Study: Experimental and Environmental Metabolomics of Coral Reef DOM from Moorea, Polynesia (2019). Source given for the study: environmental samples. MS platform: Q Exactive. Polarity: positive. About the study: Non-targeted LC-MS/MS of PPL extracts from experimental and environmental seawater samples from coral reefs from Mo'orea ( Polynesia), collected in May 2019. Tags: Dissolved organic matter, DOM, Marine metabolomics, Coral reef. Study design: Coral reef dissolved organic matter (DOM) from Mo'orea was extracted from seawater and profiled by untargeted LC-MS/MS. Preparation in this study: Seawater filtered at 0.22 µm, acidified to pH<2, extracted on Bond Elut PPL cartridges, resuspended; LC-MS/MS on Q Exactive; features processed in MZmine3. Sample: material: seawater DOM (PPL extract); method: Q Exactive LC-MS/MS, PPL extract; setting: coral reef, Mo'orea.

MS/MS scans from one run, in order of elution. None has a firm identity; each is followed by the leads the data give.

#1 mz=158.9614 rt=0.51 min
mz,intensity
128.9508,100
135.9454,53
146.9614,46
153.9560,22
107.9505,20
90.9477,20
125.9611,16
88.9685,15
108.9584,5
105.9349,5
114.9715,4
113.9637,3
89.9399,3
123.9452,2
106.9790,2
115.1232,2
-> Reads as inorganic or metal-containing ion.

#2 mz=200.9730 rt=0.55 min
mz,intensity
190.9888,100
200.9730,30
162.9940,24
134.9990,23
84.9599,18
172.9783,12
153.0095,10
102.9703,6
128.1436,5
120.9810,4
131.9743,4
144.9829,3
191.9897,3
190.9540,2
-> Probably not a sample metabolite as such: calcium adduct ion, CaC8H3NO3+.

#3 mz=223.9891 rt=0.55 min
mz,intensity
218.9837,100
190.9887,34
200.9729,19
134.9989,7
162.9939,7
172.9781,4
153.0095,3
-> Reads as metal adduct ion.

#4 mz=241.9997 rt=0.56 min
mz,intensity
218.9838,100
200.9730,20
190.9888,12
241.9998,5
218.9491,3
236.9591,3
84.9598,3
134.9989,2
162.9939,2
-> Reads as inorganic or metal-containing ion.

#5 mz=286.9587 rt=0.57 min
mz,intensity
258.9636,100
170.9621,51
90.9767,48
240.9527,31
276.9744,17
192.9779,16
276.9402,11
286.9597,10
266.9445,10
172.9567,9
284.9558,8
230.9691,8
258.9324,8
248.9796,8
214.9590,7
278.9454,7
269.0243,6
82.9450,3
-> Reads as inorganic or metal-containing ion.

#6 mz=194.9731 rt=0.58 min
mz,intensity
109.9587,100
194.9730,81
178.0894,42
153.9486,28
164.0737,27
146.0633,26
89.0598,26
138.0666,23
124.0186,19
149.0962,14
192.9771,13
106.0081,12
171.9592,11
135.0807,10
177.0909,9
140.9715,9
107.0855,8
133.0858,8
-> Reads as inorganic or metal-containing ion. This scan alone may not settle the call.

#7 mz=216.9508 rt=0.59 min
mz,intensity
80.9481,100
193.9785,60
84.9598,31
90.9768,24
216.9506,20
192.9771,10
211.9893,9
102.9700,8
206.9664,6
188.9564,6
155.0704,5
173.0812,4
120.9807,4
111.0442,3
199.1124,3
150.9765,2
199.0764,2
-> Reads as inorganic or metal-containing ion.

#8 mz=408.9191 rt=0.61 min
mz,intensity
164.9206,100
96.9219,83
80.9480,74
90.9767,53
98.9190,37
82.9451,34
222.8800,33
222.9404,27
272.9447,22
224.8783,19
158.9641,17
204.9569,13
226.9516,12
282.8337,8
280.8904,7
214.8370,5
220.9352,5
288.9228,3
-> Reads as inorganic or metal-containing ion.
